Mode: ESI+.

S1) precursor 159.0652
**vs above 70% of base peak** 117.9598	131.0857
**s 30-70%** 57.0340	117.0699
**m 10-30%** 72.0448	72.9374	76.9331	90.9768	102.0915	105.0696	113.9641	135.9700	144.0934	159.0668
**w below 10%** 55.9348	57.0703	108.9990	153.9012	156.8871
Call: Best ion formula, uncertain: C7H11O4+. A better scan would help confirm this. tR 4.5 min.

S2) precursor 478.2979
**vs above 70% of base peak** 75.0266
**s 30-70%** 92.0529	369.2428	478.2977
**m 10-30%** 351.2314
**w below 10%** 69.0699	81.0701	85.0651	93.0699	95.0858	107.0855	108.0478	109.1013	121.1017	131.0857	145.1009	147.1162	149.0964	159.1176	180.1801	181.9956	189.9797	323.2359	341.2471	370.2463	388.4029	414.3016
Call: C27H44NO4S+; most likely C27H43NO4S as [M+H]+. No structure assigned. Class: Steroids and steroid derivatives. tR 4.5 min.
Peaks: 75.0266 = C3H7S+; 81.0701 = C6H9+; 92.0529 = C3H10NS+; 93.0699 = C7H9+; 95.0858 = C7H11+; 107.0855 = C8H11+; 108.0478 = C3H10NOS+; 109.1013 = C8H13+; 121.1017 = C9H13+; 131.0857 = C10H11+; 145.1009 = C11H13+; 147.1162 = C11H15+; 149.0964 = C10H13O+; 159.1176 = C12H15+; 323.2359 = C23H31O+; 341.2471 = C23H33O2+; 351.2314 = C24H31O2+; 369.2428 = C24H33O3+; 414.3016 = C26H40NO3+ (CH4OS lost); 478.2977 = C27H44NO4S+ (precursor)
Candidates for C27H43NO4S [M+H]+, with the chance of each: CSCCNC(=O)CCC(C)C1CCC2C3C(=O)CC4CC(O)CCC4(C)C3CC(=O)C12C (in silico) (0.21); none of these (0.79)

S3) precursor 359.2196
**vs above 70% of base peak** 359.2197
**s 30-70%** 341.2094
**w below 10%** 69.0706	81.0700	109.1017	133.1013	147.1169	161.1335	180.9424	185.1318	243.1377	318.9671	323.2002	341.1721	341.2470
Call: C20H32NaO4+; most likely C20H32O4 as [M+Na]+. No structure assigned. tR 4.5 min.
Peaks: 69.0706 = C5H9+; 81.0700 = C6H9+; 109.1017 = C8H13+; 133.1013 = C10H13+; 147.1169 = C11H15+; 161.1335 = C12H17+; 185.1318 = C14H17+; 341.2094 = C20H30NaO3+ (H2O lost); 359.2197 = C20H32NaO4+ (precursor)
Candidates for C20H32O4 [M+Na]+, with the chance of each: CC(C)=CCCC(=CCCC(C)=CCCC(=CCO)CO)C(=O)O (0.31); none of these (0.69)

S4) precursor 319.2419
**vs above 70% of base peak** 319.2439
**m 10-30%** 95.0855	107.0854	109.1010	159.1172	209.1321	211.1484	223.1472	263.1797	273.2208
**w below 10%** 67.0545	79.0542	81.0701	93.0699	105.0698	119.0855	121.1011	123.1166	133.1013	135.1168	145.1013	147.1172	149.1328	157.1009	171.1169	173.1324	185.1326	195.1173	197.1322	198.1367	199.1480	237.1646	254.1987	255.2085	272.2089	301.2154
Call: Best ion formula, uncertain: C24H31+. Another ion of the same compound would help confirm this. tR 4.5 min.
Peaks: 67.0545 = C5H7+; 79.0542 = C6H7+; 81.0701 = C6H9+; 93.0699 = C7H9+; 95.0855 = C7H11+; 105.0698 = C8H9+; 107.0854 = C8H11+; 109.1010 = C8H13+; 119.0855 = C9H11+; 121.1011 = C9H13+; 123.1166 = C9H15+; 133.1013 = C10H13+; 135.1168 = C10H15+; 145.1013 = C11H13+; 147.1172 = C11H15+; 149.1328 = C11H17+; 157.1009 = C12H13+; 159.1172 = C12H15+; 171.1169 = C13H15+; 173.1324 = C13H17+; 185.1326 = C14H17+; 195.1173 = C15H15+; 197.1322 = C15H17+; 199.1480 = C15H19+; 209.1321 = C16H17+; 211.1484 = C16H19+; 237.1646 = C18H21+ (C6H10 lost); 263.1797 = C20H23+ (C4H8 lost); 319.2439 = C24H31+ (precursor)

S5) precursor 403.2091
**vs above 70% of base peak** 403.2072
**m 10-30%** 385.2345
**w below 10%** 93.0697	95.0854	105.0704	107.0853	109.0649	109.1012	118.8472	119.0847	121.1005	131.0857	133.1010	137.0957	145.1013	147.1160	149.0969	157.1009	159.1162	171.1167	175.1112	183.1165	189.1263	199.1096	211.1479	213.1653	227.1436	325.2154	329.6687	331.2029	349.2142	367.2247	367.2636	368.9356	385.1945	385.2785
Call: Best ion formula, uncertain: C21H32NaO6+. tR 4.5 min.
Peaks: 93.0697 = C7H9+; 95.0854 = C7H11+; 105.0704 = C8H9+; 107.0853 = C8H11+; 109.0649 = C7H9O+; 109.1012 = C8H13+; 119.0847 = C9H11+; 121.1005 = C9H13+; 131.0857 = C10H11+; 133.1010 = C10H13+; 137.0957 = C9H13O+; 145.1013 = C11H13+; 147.1160 = C11H15+; 149.0969 = C10H13O+; 157.1009 = C12H13+; 159.1162 = C12H15+; 171.1167 = C13H15+; 175.1112 = C12H15O+; 183.1165 = C14H15+; 199.1096 = C12H16NaO+; 211.1479 = C16H19+; 227.1436 = C16H19O+; 325.2154 = C20H30NaO2+ (CH2O4 lost); 403.2072 = C21H32NaO6+ (precursor)

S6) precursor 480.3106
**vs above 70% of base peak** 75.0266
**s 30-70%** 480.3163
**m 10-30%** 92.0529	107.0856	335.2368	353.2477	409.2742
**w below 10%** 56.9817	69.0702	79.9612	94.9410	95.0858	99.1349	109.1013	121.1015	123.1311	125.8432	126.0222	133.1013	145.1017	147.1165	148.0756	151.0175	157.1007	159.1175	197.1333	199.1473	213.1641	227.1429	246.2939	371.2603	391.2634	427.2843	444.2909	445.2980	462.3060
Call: By mass alone: 159.1175 C12H15+, 157.1007 C12H13+, 147.1165 C11H15+, 145.1017 C11H13+, 133.1013 C10H13+, 121.1015 C9H13+, 109.1013 C8H13+, 107.0856 C8H11+, 95.0858 C7H11+, 69.0702 C5H9+. No formula scored well. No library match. tR 4.5 min.

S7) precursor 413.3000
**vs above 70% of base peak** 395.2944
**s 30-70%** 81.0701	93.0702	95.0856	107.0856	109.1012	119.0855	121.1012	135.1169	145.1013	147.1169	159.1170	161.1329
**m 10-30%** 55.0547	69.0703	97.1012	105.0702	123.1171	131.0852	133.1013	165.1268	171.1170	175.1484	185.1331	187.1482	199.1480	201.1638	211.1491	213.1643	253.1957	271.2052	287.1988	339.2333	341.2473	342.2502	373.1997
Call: By mass alone: 171.1170 C13H15+, 161.1329 C12H17+, 159.1170 C12H15+, 147.1169 C11H15+, 145.1013 C11H13+, 135.1169 C10H15+, 133.1013 C10H13+, 131.0852 C10H11+, 123.1171 C9H15+, 121.1012 C9H13+, 119.0855 C9H11+, 109.1012 C8H13+, 107.0856 C8H11+, 105.0702 C8H9+, 97.1012 C7H13+, 95.0856 C7H11+, 93.0702 C7H9+, 81.0701 C6H9+, 69.0703 C5H9+, 55.0547 C4H7+. No formula scored well. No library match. tR 4.6 min.

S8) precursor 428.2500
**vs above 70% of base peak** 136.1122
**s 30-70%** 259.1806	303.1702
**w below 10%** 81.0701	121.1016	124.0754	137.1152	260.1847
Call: By mass alone: 136.1122 C9H14N+. No formula scored well. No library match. tR 4.6 min.

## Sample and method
Species: Rattus norvegicus
Mass spectrometer: Q Exactive
Preparation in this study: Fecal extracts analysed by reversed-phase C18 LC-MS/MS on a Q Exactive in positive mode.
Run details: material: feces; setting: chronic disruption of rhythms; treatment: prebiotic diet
Data set: ONR Primary - Rat - fecal
Accession: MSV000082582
